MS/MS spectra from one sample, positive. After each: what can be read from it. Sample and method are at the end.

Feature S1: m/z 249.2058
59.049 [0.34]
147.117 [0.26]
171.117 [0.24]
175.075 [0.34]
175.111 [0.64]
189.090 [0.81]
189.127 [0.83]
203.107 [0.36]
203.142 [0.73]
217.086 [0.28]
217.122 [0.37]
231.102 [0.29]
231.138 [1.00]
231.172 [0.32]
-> Best ion formula, uncertain: C13H29O4+. The call may need more than this one scan. RT = 432 s

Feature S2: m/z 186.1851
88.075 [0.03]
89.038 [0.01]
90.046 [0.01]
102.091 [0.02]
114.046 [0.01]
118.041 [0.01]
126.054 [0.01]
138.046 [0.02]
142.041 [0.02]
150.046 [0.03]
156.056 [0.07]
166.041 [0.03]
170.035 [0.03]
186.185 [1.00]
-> Best ion formula, uncertain: C11H24NO+. The call may need more than this one scan. RT = 522 s

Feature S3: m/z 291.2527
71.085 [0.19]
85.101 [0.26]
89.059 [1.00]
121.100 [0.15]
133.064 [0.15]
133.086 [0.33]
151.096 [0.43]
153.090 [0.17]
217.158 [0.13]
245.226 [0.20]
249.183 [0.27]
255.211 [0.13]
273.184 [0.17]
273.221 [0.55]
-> Likely formula C16H34O4 ([M+H]+, ion C16H35O4+). Likely class: Organooxygen compounds. RT = 573 s.
Peaks: m/z 71.085 C5H11+ | m/z 85.101 C6H13+ | m/z 121.100 C9H13+ | m/z 151.096 C6H15O4+
Structure candidates for C16H34O4 [M+H]+, most likely first: 2-[2-(2-decoxyethoxy)ethoxy]ethanol, CCCCCCCCCCOCCOCCOCCO (38%) | 2-[2-[2-(3-methylnonoxy)ethoxy]ethoxy]ethanol, CCCCCCC(C)CCOCCOCCOCCO (4%) | something else (58%)

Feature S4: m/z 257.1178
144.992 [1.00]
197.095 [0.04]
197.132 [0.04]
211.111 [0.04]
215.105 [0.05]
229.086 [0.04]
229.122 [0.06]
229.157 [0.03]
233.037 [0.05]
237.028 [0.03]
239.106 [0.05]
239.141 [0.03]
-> Likely calcium adduct ion: CaC13H22ONa+. RT = 470 s

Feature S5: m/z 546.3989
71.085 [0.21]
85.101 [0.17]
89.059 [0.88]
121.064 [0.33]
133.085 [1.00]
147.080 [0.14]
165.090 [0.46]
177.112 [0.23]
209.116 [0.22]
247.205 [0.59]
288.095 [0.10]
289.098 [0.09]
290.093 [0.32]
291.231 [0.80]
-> [M+NH4]+ of C29H52O8; a weak lead is CCCCCCCCCc1ccc(OCCOCCOCCOCCOCCOCCOCCO)cc1 or something close to it. Likely class: Benzene and substituted derivatives. RT = 598 s.
Peaks: m/z 71.085 C5H11+ | m/z 85.101 C6H13+ | m/z 121.064 C8H9O+ | m/z 147.080 C10H11O+ | m/z 165.090 C10H13O2+ | m/z 209.116 C12H17O3+ | m/z 247.205 C17H27O+ | m/z 291.231 C19H31O2+
Structure candidates for C29H52O8 [M+NH4]+, most likely first: CCCCCCCCCc1ccc(OCCOCCOCCOCCOCCOCCOCCO)cc1 (22%) | CCCCCCC(C)(C)c1ccc(OCCOCCOCCOCCOCCOCCOCCO)cc1 (18%) | something else (60%)

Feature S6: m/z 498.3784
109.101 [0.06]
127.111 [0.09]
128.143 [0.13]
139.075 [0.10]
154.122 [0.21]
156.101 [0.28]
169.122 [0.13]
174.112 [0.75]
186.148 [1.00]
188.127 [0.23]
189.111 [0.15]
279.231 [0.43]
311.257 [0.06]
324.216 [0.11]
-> Likely formula C28H51NO6 ([M+H]+, ion C28H52NO6+). Likely class: Fatty Acyls. RT = 604 s.
Peaks: m/z 109.101 C8H13+ | m/z 127.111 C8H15O+ | m/z 128.143 C8H18N+ | m/z 139.075 C8H11O2+ | m/z 154.122 C9H16NO+ | m/z 156.101 C8H14NO2+ | m/z 169.122 C10H17O2+ | m/z 174.112 C8H16NO3+ | m/z 186.148 C10H20NO2+ | m/z 188.127 C9H18NO3+ | m/z 189.111 C9H17O4+ | m/z 279.231 C18H31O2+ | m/z 311.257 C19H35O3+ | m/z 324.216 C18H30NO4+

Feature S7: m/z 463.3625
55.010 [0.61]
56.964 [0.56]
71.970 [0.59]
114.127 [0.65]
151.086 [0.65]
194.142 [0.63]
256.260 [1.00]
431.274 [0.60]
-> Best ion formula, uncertain: C25H51O7+. This scan alone may not settle the call. RT = 641 s

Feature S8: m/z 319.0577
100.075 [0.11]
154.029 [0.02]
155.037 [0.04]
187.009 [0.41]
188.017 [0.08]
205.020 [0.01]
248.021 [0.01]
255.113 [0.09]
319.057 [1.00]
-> Likely formula C10H20N2O2S3 ([M+Na]+, ion C10H20N2NaO2S3+). RT = 498 s.
Peaks: m/z 100.075 C5H10NO+ | m/z 154.029 C5H9NNaOS+ | m/z 188.017 C5H11NNaOS2+ | m/z 255.113 C10H20N2NaO2S+ | m/z 319.057 C10H20N2NaO2S3+ (precursor)
Structure candidates for C10H20N2O2S3 [M+Na]+, most likely first: CCN(CC)C(=O)SSSC(=O)N(CC)CC (in silico) (20%) | something else (80%)

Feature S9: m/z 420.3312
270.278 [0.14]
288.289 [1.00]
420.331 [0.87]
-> Best ion formula, uncertain: C22H46NO6+. RT = 427 s.
Peaks: m/z 270.278 C17H36NO+ | m/z 288.289 C17H38NO2+ | m/z 420.331 C22H46NO6+ (precursor)

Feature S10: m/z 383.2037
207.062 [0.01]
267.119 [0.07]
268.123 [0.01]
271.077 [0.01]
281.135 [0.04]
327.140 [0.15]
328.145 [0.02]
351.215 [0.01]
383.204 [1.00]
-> Likely Tributyl citrate, CCCCOC(=O)CC(O)(CC(=O)OCCCC)C(=O)OCCCC (C18H32O7, [M+Na]+). Likely class: Carboxylic acids and derivatives. RT = 588 s.
Peaks: m/z 207.062 C9H12NaO4+ | m/z 267.119 C12H20NaO5+ | m/z 281.135 C13H22NaO5+ | m/z 327.140 C14H24NaO7+ | m/z 383.204 C18H32NaO7+ (precursor)
Structure candidates for C18H32O7 [M+Na]+, most likely first: Tributyl citrate, CCCCOC(=O)CC(O)(CC(=O)OCCCC)C(=O)OCCCC (86%) | tris(2-methylpropyl) 2-hydroxypropane-1,2,3-tricarboxylate, CC(C)COC(=O)CC(O)(CC(=O)OCC(C)C)C(=O)OCC(C)C (6%) | something else (8%)

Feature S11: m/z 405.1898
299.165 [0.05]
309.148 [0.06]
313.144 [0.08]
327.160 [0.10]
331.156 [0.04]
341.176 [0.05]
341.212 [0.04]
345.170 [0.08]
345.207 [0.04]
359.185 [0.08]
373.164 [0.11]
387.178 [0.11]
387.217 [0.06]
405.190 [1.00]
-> The ion is C22H29O7+. This scan alone may not settle the call. RT = 422 s

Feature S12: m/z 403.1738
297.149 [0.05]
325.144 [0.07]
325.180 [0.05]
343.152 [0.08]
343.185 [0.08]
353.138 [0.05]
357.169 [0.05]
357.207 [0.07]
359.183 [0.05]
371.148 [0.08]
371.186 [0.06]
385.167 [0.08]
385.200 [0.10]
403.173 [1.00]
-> Likely formula C22H26O7 ([M+H]+, ion C22H27O7+). RT = 425 s

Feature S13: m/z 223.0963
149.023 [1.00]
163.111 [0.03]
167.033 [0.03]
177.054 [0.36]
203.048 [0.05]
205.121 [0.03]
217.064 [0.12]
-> [M+H]+ of C12H14O4; best candidate, uncertain: Diethyl phthalate, CCOC(=O)c1ccccc1C(=O)OCC. RT = 475 s.
Peaks: m/z 149.023 C8H5O3+ | m/z 177.054 C10H9O3+
Structure candidates for C12H14O4 [M+H]+, most likely first: Diethyl phthalate, CCOC(=O)c1ccccc1C(=O)OCC (63%) | something else (37%)

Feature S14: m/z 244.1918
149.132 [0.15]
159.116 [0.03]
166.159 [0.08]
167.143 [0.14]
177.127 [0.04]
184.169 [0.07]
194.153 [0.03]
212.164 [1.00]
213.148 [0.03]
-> Mass differences fit CH4O to 212.164. Fragments with one fitting formula: 167.143 C11H19O+, 166.159 C11H20N+. RT = 441 s

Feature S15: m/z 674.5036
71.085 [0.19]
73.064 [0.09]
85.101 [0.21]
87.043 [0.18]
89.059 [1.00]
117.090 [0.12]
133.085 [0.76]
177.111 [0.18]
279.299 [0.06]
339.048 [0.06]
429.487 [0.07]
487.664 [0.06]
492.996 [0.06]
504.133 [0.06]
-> [M+NH4]+ of C33H68O12; a weak lead is CCCCCCCCCCCOCCOCCOCCOCCOCCOCCOCCOCCOCCOCCOCCO or something close to it. Likely class: Organooxygen compounds. RT = 586 s.
Peaks: m/z 71.085 C5H11+ | m/z 73.064 C4H9O+ | m/z 85.101 C6H13+ | m/z 87.043 C4H7O2+ | m/z 89.059 C4H9O2+ | m/z 117.090 C6H13O2+ | m/z 133.085 C6H13O3+ | m/z 177.111 C8H17O4+
Structure candidates for C33H68O12 [M+NH4]+, most likely first: CCCCCCCCCCCOCCOCCOCCOCCOCCOCCOCCOCCOCCOCCOCCO (62%) | something else (38%)

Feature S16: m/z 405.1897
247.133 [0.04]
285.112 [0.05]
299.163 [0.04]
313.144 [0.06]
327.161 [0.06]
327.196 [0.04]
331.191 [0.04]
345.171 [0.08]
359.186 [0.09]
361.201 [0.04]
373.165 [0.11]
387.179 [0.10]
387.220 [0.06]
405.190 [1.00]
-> Likely formula C22H28O7 ([M+H]+, ion C22H29O7+). RT = 437 s

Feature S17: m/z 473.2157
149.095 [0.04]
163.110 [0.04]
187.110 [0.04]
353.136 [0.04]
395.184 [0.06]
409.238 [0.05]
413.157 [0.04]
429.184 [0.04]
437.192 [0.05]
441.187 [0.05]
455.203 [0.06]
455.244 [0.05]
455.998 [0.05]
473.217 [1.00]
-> Best ion formula, uncertain: C26H33O8+. RT = 439 s.
Peaks: m/z 149.095 C10H13O+ | m/z 163.110 C11H15O+ | m/z 187.110 C13H15O+ | m/z 353.136 C21H21O5+ | m/z 395.184 C24H27O5+ | m/z 413.157 C23H25O7+ | m/z 473.217 C26H33O8+ (precursor)

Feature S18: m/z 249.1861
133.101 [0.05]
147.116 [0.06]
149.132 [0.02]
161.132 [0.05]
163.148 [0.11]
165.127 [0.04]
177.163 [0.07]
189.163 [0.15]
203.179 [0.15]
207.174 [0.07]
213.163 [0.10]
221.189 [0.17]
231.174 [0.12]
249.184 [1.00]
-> Fragments with one fitting formula: 165.127 C11H17O+, 163.148 C12H19+, 161.132 C12H17+, 149.132 C11H17+, 147.116 C11H15+, 133.101 C10H13+. RT = 539 s

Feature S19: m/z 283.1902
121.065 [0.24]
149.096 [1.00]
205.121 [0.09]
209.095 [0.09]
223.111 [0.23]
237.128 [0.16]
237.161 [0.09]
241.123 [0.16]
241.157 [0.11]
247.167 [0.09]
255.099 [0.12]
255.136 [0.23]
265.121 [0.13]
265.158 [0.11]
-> Best ion formula, uncertain: C16H27O4+. RT = 497 s

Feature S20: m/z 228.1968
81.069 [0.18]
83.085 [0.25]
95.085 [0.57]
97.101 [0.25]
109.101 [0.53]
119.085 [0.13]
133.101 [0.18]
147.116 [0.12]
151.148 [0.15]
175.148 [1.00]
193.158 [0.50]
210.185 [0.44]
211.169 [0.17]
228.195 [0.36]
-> Mass differences fit NH3 to 211.169, H2O to 210.185, H2O + NH3 to 193.158. Fragments with one fitting formula: 151.148 C11H19+, 109.101 C8H13+, 97.101 C7H13+, 95.085 C7H11+, 83.085 C6H11+, 81.069 C6H9+. RT = 440 s

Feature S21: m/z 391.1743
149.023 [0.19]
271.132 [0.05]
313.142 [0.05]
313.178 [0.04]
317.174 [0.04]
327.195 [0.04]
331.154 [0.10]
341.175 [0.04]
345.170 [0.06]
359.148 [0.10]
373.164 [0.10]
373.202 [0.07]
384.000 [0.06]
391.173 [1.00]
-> Likely formula C21H26O7 ([M+H]+, ion C21H27O7+). RT = 420 s.
Peaks: m/z 149.023 C8H5O3+ | m/z 271.132 C17H19O3+ | m/z 313.142 C19H21O4+ | m/z 313.178 C20H25O3+ | m/z 317.174 C19H25O4+ | m/z 359.148 C20H23O6+ | m/z 373.164 C21H25O6+ | m/z 391.173 C21H27O7+ (precursor)
Structure candidates for C21H26O7 [M+H]+, most likely first: Salvinorin B, COC(=O)C1CC(O)C(=O)C2C1(C)CCC1C(=O)OC(c3ccoc3)CC12C (39%) | COC1=CC(O)C2CC3OC(=O)CC4C(C)=C(OC)C(=O)C(C2(C)C1=O)C34C (8%) | COC1=CCC2CC3OC(=O)CC4(O)C(C)=C(OC)C(=O)C(C2(C)C1=O)C34C (in silico) (6%) | something else (47%)

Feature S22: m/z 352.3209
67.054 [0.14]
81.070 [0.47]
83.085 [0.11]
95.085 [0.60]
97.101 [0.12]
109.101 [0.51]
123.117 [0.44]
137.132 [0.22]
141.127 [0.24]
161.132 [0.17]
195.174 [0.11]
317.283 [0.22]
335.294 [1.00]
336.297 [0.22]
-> Tentatively the lipid FA 22:3 (C22H38O2, [M+NH4]+). RT = 627 s.
Peaks: m/z 67.054 C5H7+ | m/z 81.070 C6H9+ | m/z 83.085 C6H11+ | m/z 95.085 C7H11+ | m/z 97.101 C7H13+ | m/z 109.101 C8H13+ | m/z 123.117 C9H15+ | m/z 137.132 C10H17+ | m/z 141.127 C9H17O+ | m/z 161.132 C12H17+ | m/z 195.174 C13H23O+ | m/z 317.283 C22H37O+ | m/z 335.294 C22H39O2+

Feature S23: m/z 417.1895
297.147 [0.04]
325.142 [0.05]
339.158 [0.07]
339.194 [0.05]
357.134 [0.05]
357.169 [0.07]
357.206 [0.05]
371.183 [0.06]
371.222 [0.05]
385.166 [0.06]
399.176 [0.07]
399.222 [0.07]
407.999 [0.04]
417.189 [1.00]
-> Best ion formula, uncertain: C23H29O7+. This scan alone may not settle the call. RT = 439 s

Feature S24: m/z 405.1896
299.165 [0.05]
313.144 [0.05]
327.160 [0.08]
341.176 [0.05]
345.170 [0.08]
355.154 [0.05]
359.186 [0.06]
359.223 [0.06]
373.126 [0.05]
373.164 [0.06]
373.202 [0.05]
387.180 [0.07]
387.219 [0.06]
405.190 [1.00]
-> Likely formula C22H28O7 ([M+H]+, ion C22H29O7+). RT = 448 s

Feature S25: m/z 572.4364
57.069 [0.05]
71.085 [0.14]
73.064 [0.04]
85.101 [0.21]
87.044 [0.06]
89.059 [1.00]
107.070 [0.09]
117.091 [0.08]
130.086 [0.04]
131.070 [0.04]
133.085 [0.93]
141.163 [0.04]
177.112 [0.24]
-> [M+NH4]+ of C28H58O10; a weak lead is CCCCCCCCCCOCCOCCOCCOCCOCCOCCOCCOCCOCCO or something close to it. RT = 565 s.
Peaks: m/z 57.069 C4H9+ | m/z 71.085 C5H11+ | m/z 73.064 C4H9O+ | m/z 85.101 C6H13+ | m/z 87.044 C4H7O2+ | m/z 89.059 C4H9O2+ | m/z 107.070 C4H11O3+ | m/z 117.091 C6H13O2+ | m/z 133.085 C6H13O3+ | m/z 141.163 C10H21+ | m/z 177.112 C8H17O4+
Structure candidates for C28H58O10 [M+NH4]+, most likely first: CCCCCCCCCCOCCOCCOCCOCCOCCOCCOCCOCCOCCO (53%) | CC(C)CCCCCCCOCCOCCOCCOCCOCCOCCOCCOCCOCCO (4%) | something else (43%)

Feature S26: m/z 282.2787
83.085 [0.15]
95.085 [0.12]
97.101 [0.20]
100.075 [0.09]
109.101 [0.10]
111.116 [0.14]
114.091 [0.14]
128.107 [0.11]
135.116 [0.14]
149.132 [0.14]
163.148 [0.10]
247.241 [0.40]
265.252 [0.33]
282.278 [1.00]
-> Tentatively the lipid FA 18:1 amide (C18H35NO, [M+H]+). RT = 645 s.
Peaks: m/z 83.085 C6H11+ | m/z 95.085 C7H11+ | m/z 97.101 C7H13+ | m/z 100.075 C5H10NO+ | m/z 109.101 C8H13+ | m/z 111.116 C8H15+ | m/z 114.091 C6H12NO+ | m/z 128.107 C7H14NO+ | m/z 135.116 C10H15+ | m/z 149.132 C11H17+ | m/z 247.241 C18H31+ | m/z 265.252 C18H33O+ | m/z 282.278 C18H36NO+ (precursor)

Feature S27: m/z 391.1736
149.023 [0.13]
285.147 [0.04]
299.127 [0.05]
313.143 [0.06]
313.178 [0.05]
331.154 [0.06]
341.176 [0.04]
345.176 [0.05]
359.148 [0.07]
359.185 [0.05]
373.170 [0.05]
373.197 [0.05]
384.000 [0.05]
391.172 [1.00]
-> Likely formula C21H26O7 ([M+H]+, ion C21H27O7+). This scan alone may not settle the call. RT = 434 s.
Peaks: m/z 149.023 C8H5O3+ | m/z 285.147 C18H21O3+ | m/z 299.127 C18H19O4+ | m/z 313.143 C19H21O4+ | m/z 313.178 C20H25O3+ | m/z 359.148 C20H23O6+ | m/z 391.172 C21H27O7+ (precursor)

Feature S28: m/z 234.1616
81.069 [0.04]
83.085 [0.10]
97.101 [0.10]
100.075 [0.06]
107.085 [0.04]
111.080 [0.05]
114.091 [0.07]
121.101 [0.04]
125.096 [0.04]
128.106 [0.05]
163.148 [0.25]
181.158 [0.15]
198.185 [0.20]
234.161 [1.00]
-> Best ion formula, uncertain: C12H25ClNO+. RT = 528 s.
Peaks: m/z 81.069 C6H9+ | m/z 83.085 C6H11+ | m/z 97.101 C7H13+ | m/z 100.075 C5H10NO+ | m/z 107.085 C8H11+ | m/z 111.080 C7H11O+ | m/z 114.091 C6H12NO+ | m/z 121.101 C9H13+ | m/z 125.096 C8H13O+ | m/z 128.106 C7H14NO+ | m/z 198.185 C12H24NO+ | m/z 234.161 C12H25ClNO+ (precursor)

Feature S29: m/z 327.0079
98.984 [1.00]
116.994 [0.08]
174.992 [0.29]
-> Best ion formula, uncertain: C9H19Cl3O4P+. RT = 495 s.
Structure candidates for C9H18Cl3O4P [M+H]+, most likely first: Tris(2-chloropropyl) phosphate, CC(Cl)COP(=O)(OCC(C)Cl)OCC(C)Cl (38%) | Tris(1-chloro-2-propyl)phosphate, CC(CCl)OP(=O)(OC(C)CCl)OC(C)CCl (17%) | bis(1-chloropropan-2-yl) 2-chloropropyl phosphate, CC(Cl)COP(=O)(OC(C)CCl)OC(C)CCl (6%) | 1-chloropropan-2-yl bis(2-chloropropyl) phosphate, CC(Cl)COP(=O)(OCC(C)Cl)OC(C)CCl (4%) | Tris(3-chloropropyl) phosphate, O=P(OCCCCl)(OCCCCl)OCCCCl (4%) | something else (31%)

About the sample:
Mass spectrometer: Q Exactive
Run details: run type: blank
Data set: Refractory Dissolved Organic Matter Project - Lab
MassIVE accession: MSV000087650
